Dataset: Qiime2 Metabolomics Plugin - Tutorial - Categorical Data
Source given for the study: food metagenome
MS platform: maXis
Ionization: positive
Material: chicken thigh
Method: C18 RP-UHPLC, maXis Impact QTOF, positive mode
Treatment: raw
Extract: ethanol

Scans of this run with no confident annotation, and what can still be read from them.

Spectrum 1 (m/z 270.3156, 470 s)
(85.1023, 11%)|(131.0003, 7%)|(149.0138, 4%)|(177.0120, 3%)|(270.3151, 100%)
Ion formula C18H40N+; adduct and structure open.

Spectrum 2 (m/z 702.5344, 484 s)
(89.0602, 25%) = C4H9O2+|(133.0851, 100%) = C6H13O3+|(134.0899, 9%)|(177.1139, 44%) = C11H15NO+•|(184.0726, 16%) = C9H12O4+•|(221.1388, 17%) = C10H21O5+|(309.1950, 9%)|(503.3047, 61%) = C22H47O12+|(702.5404, 16%) = precursor
Best ion formula, uncertain: C35H76NO12+.

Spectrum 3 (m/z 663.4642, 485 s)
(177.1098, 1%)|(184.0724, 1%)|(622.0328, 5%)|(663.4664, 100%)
Best ion formula, uncertain: C33H68NaO11+. This ion alone may not settle the call.

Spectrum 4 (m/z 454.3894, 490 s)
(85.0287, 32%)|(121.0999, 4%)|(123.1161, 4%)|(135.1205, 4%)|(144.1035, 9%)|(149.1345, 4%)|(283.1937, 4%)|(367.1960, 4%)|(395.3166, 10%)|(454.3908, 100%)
Candidate ion formulas, none certain: C27H52NO4+ (score 0.52, explains 37%). If right, neutral C27H51NO4, [M+H]+. If C27H52NO4+: main product ions: 395.3166 C24H43O4+, 123.1161 C9H15+, 85.0287 C4H5O2+. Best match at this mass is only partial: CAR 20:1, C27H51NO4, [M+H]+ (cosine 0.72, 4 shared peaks).

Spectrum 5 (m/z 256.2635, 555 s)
(69.0715, 4%)|(70.0669, 7%)|(83.0872, 6%)|(84.0808, 14%) = C5H10N+|(95.0830, 2%)|(97.1037, 4%)|(98.0965, 4%) = C6H12N+|(112.1145, 2%)|(126.1278, 2%) = C8H16N+|(238.2532, 24%) = C16H32N+ loss of H2O|(239.2540, 4%)|(256.2628, 100%) = precursor
Likely formula C16H33NO ([M+H]+, ion C16H34NO+). A better scan would help confirm this.

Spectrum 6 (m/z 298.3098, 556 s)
(102.0889, 2%)|(116.1065, 4%) = C6H14NO+|(256.2635, 34%) = C16H34NO+ loss of C3H6|(257.2684, 5%)|(298.3105, 100%) = precursor
Likely formula C19H39NO ([M+H]+, ion C19H40NO+).
Possible structures for C19H39NO [M+H]+ (probability): 15% Hexadecanoic acid propylamide, CCCCCCCCCCCCCCCC(=O)NCCC; 9% Palmitoylisopropylamide, CCCCCCCCCCCCCCCC(=O)NC(C)C; 76% other

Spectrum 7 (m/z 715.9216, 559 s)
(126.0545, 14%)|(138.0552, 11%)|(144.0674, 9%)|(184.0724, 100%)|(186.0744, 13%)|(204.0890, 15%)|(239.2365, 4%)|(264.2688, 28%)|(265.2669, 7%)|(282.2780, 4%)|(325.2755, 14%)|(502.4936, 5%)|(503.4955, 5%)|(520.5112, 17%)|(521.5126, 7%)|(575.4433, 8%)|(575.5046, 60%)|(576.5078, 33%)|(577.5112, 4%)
Fragments with one fitting formula: 138.0552 C7H8NO2+, 126.0545 C6H8NO2+.

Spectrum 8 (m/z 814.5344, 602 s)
(164.0076, 11%) = C2H8NNaO4P+|(184.0732, 100%)|(185.0770, 6%)|(186.0766, 4%)|(293.2800, 4%)|(626.5220, 4%)|(651.5352, 7%) = C43H71O4+|(673.5156, 20%) = C43H70NaO4+|(674.5223, 7%)|(677.5516, 53%) = C41H76NO4P+•|(678.5539, 19%)|(771.4932, 12%) = C43H73NaO8P+ loss of C2H5N|(772.4902, 6%) = C42H72NNaO8P+ loss of C3H6|(814.5344, 22%) = precursor
Best ion formula, uncertain: C45H78NNaO8P+.

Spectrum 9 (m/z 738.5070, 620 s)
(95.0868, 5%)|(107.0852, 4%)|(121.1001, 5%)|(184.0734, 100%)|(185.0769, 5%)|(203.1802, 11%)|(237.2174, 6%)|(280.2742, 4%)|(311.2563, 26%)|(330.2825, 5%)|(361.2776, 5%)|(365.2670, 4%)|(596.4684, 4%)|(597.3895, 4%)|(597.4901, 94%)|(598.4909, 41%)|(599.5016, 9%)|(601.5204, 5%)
Ion formula C41H73NO8P+; adduct and structure open.

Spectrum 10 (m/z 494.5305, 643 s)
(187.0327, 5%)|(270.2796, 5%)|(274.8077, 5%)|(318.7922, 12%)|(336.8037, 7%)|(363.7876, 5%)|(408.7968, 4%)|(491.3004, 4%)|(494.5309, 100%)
Reads as inorganic or metal-containing ion.

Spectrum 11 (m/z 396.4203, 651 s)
(172.1689, 13%) = C10H22NO+|(284.2916, 4%)|(321.3224, 4%)|(396.4201, 100%) = precursor
Best ion formula, uncertain: C26H54NO+.
Possible structures for C26H53NO [M+H]+ (probability): 10% N-hexadecyldecanamide, CCCCCCCCCCCCCCCCNC(=O)CCCCCCCCC; 90% other

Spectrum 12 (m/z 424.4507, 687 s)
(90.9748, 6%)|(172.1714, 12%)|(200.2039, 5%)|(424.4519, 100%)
Best ion formula, uncertain: C28H58NO+.

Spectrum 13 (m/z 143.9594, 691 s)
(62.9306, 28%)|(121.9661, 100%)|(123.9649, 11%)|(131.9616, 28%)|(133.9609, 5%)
Reads as inorganic or metal-containing ion.

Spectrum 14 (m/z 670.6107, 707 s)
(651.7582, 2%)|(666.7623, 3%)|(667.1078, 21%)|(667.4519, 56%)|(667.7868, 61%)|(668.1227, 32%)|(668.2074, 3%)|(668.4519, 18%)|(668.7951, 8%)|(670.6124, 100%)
Ion formula C42H81NNaO3+; adduct and structure open. This ion alone may not settle the call. Much of the strong signal is not assigned to this ion.

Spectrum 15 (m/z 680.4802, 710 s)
(135.0056, 8%)|(439.2057, 18%)|(440.2042, 12%)|(495.2663, 86%) = C30H40O4P+|(496.2679, 32%)|(497.2704, 5%)|(551.3290, 100%) = C34H48O4P+|(552.3348, 34%)|(553.3243, 7%)|(607.2946, 6%)|(607.3917, 84%) = C38H56O4P+ loss of C4H11N|(608.3947, 37%)|(609.4053, 6%) = C38H58O4P+ loss of C4H9N|(663.4556, 76%) = C42H64O4P+ loss of NH3|(664.4595, 24%)|(665.4506, 7%)|(677.4062, 14%)|(677.4811, 7%)|(678.4067, 7%)
[M+NH4]+ of C42H63O4P, probably Tris(2,4-di-tert-butylphenyl)phosphate, CC(C)(C)c1ccc(OP(=O)(Oc2ccc(C(C)(C)C)cc2C(C)(C)C)Oc2ccc(C(C)(C)C)cc2C(C)(C)C)c(C(C)(C)C)c1. Likely class: Organic phosphoric acids and derivatives.
Possible structures for C42H63O4P [M+NH4]+ (probability): 80% Tris(2,4-di-tert-butylphenyl)phosphate, CC(C)(C)c1ccc(OP(=O)(Oc2ccc(C(C)(C)C)cc2C(C)(C)C)Oc2ccc(C(C)(C)C)cc2C(C)(C)C)c(C(C)(C)C)c1; 20% other

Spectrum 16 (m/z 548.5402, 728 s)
(252.2684, 18%) = C17H34N+|(264.2676, 100%) = C18H34N+|(265.2730, 19%)|(282.2778, 16%)
Likely the lipid Cer 36:1;O2 (C36H71NO3, [M+H-H2O]+).
